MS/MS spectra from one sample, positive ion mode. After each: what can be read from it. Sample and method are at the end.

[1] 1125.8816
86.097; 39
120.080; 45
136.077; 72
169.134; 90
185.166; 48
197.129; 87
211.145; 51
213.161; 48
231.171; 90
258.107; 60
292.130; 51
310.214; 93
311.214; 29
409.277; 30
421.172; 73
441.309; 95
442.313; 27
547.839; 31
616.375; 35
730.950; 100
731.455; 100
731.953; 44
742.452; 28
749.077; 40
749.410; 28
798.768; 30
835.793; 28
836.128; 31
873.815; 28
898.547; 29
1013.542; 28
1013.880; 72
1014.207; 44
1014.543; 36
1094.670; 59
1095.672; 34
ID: Fragments with one fitting formula: 136.077 C8H10NO+, 86.097 C5H12N+. Possible markers: 136.077 (tyrosine immonium), 86.097 (leucine or isoleucine immonium). Observed at 307 s.

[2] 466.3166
107.087; 6
119.088; 7
135.118; 7 C10H15+
145.103; 11
158.082; 20 C7H12NO3+ (piece *C(C)CCC(=O)NCC(=O)O)
159.121; 10
161.136; 6
183.116; 10
184.095; 6
185.133; 7 C14H17+
197.132; 6
199.148; 16 C15H19+
200.151; 7
209.133; 33 C16H17+
210.137; 6
211.148; 12 C16H19+
213.165; 24 C16H21+
214.166; 7
225.156; 9
227.145; 45
227.180; 23 C17H23+
228.149; 5
229.157; 8
241.161; 9
243.174; 6 C17H23O+
255.173; 10
265.197; 7
293.221; 6
295.205; 8
295.241; 12
319.243; 33 C24H31+
320.245; 16
337.252; 79 C24H33O+
338.255; 22
412.287; 100 C26H38NO3+ (loss of 3 H2O)
413.287; 45
ID: Likely glycocholic acid, CC(CCC(=O)NCC(=O)O)C1CCC2C3C(O)CC4CC(O)CCC4(C)C3CC(O)C12C (C26H43NO6, [M+H]+). Likely class: Steroids and steroid derivatives. Observed at 317 s.
Chance of each structure for C26H43NO6 [M+H]+: glycocholic acid, CC(CCC(=O)NCC(=O)O)C1CCC2C3C(O)CC4CC(O)CCC4(C)C3CC(O)C12C 0.86 | other 0.14

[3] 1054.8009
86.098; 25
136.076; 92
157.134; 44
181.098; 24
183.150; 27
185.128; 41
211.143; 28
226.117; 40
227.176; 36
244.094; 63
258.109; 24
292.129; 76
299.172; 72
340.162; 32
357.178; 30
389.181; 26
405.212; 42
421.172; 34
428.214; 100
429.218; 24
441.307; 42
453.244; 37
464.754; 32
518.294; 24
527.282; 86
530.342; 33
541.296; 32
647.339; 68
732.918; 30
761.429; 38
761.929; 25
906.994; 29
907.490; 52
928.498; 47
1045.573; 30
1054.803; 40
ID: Fragments with one fitting formula: 157.134 C8H17N2O+, 136.076 C8H10NO+. Possible markers: 136.076 (tyrosine immonium). Observed at 306 s.

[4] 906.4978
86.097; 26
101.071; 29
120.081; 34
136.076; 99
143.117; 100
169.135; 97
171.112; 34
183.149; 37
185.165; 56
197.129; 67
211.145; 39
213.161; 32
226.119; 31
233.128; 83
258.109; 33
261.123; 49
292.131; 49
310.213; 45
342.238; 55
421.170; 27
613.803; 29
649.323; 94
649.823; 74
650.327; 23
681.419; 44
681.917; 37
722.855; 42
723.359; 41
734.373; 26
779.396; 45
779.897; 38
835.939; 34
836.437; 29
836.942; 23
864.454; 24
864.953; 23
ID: Losses from the precursor: C3H6 to 864.454. Fragments with one fitting formula: 169.135 C9H17N2O+, 136.076 C8H10NO+, 120.081 C8H10N+, 101.071 C4H9N2O+, 86.097 C5H12N+. Possible markers: 136.076 (tyrosine immonium), 120.081 (phenylalanine immonium), 86.097 (leucine or isoleucine immonium). Observed at 317 s.

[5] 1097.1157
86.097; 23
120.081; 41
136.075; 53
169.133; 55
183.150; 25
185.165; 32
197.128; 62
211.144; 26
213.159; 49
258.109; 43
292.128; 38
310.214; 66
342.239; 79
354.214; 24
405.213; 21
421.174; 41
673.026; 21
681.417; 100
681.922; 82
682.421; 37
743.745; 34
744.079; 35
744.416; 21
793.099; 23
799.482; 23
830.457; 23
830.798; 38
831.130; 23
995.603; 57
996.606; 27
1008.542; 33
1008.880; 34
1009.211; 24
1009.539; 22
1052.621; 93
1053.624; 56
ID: Fragments with one fitting formula: 120.081 C8H10N+, 86.097 C5H12N+. Possible markers: 120.081 (phenylalanine immonium), 86.097 (leucine or isoleucine immonium). Observed at 312 s.

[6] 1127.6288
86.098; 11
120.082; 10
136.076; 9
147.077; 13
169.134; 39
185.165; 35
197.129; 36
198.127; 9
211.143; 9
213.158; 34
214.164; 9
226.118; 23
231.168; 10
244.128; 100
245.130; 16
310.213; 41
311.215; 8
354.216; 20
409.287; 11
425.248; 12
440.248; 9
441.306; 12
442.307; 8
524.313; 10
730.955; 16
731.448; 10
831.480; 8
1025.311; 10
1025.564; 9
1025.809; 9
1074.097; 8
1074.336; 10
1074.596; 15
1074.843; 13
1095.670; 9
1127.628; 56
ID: Fragments with one fitting formula: 136.076 C8H10NO+, 120.082 C8H10N+. Observed at 315 s.

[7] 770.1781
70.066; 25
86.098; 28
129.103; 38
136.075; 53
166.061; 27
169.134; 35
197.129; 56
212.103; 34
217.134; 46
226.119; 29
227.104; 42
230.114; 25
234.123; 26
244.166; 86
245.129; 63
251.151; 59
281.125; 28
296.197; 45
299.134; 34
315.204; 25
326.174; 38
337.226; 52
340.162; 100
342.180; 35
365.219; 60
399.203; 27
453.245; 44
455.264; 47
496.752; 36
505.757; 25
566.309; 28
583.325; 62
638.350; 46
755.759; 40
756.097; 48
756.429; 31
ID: Fragments with one fitting formula: 129.103 C6H13N2O+. Observed at 308 s.

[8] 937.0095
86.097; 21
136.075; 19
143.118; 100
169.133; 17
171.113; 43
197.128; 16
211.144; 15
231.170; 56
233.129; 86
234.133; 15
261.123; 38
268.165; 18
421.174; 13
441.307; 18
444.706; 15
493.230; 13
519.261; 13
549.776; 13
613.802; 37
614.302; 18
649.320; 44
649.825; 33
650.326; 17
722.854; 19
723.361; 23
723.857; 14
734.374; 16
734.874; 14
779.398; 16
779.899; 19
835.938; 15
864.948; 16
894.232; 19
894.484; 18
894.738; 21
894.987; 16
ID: Fragments with one fitting formula: 171.113 C8H15N2O2+, 86.097 C5H12N+. Possible markers: 86.097 (leucine or isoleucine immonium). Observed at 319 s.

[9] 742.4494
120.080; 5
127.087; 17 C6H11N2O+
155.082; 41 C7H11N2O2+
183.150; 52 C10H19N2O+
184.151; 5
211.144; 80 C11H19N2O2+
212.148; 10
217.133; 8 C13H17N2O+
227.176; 6 C12H23N2O2+
231.171; 28 C11H23N2O3+
245.128; 11 C14H17N2O2+
274.154; 8
284.139; 20 C16H18N3O2+
296.232; 5
302.151; 26 C16H20N3O3+
324.228; 41 C17H30N3O3+
325.232; 7
358.214; 6 C20H28N3O3+
370.215; 9
371.208; 11
399.203; 31
400.208; 9
415.234; 5
441.307; 100 C22H41N4O5+
442.311; 29
443.310; 6
484.292; 22
485.296; 8
512.287; 28 C27H38N5O5+
513.291; 10
588.374; 7
597.377; 19
598.381; 9
625.371; 35 C33H49N6O6+
626.374; 17
742.450; 62 C38H60N7O8+ precursor
ID: Tentatively CCC(C)C(NC(=O)C(NC(=O)C1CCCN1C(=O)C(Cc1ccccc1)NC(=O)C1CCCN1C(=O)CN)C(C)CC)C(=O)NC(C(=O)O)C(C)C or a related isomer (C38H59N7O8, [M+H]+). Likely class: Polypeptides. Observed at 284 s.
Chance of each structure for C38H59N7O8 [M+H]+: CCC(C)C(NC(=O)C(NC(=O)C1CCCN1C(=O)C(Cc1ccccc1)NC(=O)C1CCCN1C(=O)CN)C(C)CC)C(=O)NC(C(=O)O)C(C)C 0.42 | CCC(C)C(NC(=O)C1CCCN1C(=O)C(Cc1ccccc1)NC(=O)C1CCCN1C(=O)CN)C(=O)NC(CC(C)C)C(=O)NC(C(=O)O)C(C)C 0.12 | other 0.46

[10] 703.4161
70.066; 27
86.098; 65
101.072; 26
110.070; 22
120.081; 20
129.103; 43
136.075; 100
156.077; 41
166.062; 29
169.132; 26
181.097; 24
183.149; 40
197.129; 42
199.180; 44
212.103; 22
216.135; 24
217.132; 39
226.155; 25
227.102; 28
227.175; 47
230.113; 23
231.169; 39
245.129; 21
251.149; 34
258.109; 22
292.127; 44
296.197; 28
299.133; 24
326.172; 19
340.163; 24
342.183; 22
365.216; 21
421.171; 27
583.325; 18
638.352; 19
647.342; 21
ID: Fragments with one fitting formula: 156.077 C6H10N3O2+, 129.103 C6H13N2O+, 120.081 C8H10N+, 101.072 C4H9N2O+. Possible markers: 120.081 (phenylalanine immonium). Observed at 305 s.

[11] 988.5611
129.102; 10
169.134; 21 C9H17N2O+
173.130; 12
197.128; 32 C10H17N2O2+
226.119; 25 C10H16N3O3+
244.166; 22 C11H22N3O3+
296.198; 44
297.199; 10
340.162; 44
341.165; 13
342.183; 18
395.267; 22
425.254; 17
453.247; 58
454.247; 17
455.264; 15
537.304; 18
540.279; 14
545.796; 17
583.324; 23
620.340; 10
635.350; 30
636.350; 17
638.353; 39
639.349; 13
653.363; 100
654.369; 29
755.761; 41
756.095; 63
756.428; 35
756.764; 19
757.099; 12
834.471; 19 C50H64N3O8+
835.471; 10 C45H68N2NaO11+
933.536; 13
934.543; 12
ID: Tentative composition C52H79N5NaO12+. Observed at 295 s.

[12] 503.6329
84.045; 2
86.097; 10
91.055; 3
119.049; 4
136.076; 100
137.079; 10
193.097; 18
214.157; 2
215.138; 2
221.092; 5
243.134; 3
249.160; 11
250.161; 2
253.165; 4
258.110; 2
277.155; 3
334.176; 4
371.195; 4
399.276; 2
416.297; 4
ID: Fragments with one fitting formula: 136.076 C8H10NO+, 86.097 C5H12N+. Possible markers: 136.076 (tyrosine immonium). Observed at 284 s.

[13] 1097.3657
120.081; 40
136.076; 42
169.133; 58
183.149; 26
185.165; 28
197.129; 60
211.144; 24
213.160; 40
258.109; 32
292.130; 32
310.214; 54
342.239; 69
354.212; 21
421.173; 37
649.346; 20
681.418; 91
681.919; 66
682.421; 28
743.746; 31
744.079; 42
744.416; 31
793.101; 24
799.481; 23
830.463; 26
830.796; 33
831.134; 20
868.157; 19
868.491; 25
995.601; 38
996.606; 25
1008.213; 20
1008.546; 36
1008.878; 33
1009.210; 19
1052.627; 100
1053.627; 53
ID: Fragments with one fitting formula: 120.081 C8H10N+. Possible markers: 120.081 (phenylalanine immonium). Observed at 311 s.

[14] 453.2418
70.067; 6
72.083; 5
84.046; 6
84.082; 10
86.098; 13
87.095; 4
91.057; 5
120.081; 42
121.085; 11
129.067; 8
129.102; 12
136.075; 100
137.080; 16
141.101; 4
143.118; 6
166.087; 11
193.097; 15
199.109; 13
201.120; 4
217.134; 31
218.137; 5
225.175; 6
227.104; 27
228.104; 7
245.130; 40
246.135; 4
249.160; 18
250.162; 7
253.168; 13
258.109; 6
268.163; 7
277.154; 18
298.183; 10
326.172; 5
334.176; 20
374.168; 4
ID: Fragments with one fitting formula: 166.087 C9H12NO2+, 120.081 C8H10N+. Possible markers: 120.081 (phenylalanine immonium). Observed at 278 s.

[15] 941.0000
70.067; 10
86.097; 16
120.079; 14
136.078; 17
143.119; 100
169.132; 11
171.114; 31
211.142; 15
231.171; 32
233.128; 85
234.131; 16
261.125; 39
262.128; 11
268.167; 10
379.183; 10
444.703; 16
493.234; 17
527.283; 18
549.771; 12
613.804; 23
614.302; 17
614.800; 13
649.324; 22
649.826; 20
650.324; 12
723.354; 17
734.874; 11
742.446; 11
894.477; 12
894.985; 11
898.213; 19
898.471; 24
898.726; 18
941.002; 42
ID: Fragments with one fitting formula: 143.119 C7H15N2O+, 86.097 C5H12N+. Possible markers: 86.097 (leucine or isoleucine immonium). Observed at 319 s.

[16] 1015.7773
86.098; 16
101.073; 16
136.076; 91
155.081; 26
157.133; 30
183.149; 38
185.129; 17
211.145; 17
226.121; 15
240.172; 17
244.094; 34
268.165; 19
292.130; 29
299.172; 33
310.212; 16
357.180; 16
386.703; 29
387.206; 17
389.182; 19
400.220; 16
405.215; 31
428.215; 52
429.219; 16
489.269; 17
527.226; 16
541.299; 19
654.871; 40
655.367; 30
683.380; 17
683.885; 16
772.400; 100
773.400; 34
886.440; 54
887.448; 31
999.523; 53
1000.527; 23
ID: Fragments with one fitting formula: 136.076 C8H10NO+. Possible markers: 136.076 (tyrosine immonium). Observed at 310 s.

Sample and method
Source given for the study: food metagenome
MS platform: maXis
Method: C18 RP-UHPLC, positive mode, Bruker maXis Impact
Extract: ethanol extraction
Beverage category: milk_cow
Material: cow milk, local, not pasteurized, etc. 2 day old
Title: GFOP beverage
